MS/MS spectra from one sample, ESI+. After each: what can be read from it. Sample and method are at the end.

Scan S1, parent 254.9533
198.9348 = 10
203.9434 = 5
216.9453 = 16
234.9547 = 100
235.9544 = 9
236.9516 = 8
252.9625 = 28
Reads as inorganic or metal-containing ion. Eluted at 151 s.

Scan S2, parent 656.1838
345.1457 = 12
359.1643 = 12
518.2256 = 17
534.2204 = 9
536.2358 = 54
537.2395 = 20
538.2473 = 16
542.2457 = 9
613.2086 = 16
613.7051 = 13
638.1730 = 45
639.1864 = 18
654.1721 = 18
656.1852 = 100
Precursor loses H2O to 638.1730. Tentative formulas, best first: C29H38NO12S2+ (86% of fragment height). Eluted at 270 s.

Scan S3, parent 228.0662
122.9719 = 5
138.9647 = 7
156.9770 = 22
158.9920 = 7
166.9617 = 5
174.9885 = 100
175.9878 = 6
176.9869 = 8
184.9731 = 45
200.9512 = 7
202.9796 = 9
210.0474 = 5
Tentative composition C11H11NNaO3+. Another ion of the same compound would help confirm this. Much of the strong signal is not assigned to this ion. Eluted at 225 s.

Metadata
Source: Mus musculus
MS platform: impact
Extract: 50% methanol
Latitude and longitude as deposited: 32.84 N, 117.26 W
Material: feces
Health: Chagas disease (infected)
Treatment: Trypanosoma cruzi infection (CL+Luc)
Infection phase: post
Time: day 14 post-infection
Method: LC-MS C18 positive ESI, maXis Impact
Repository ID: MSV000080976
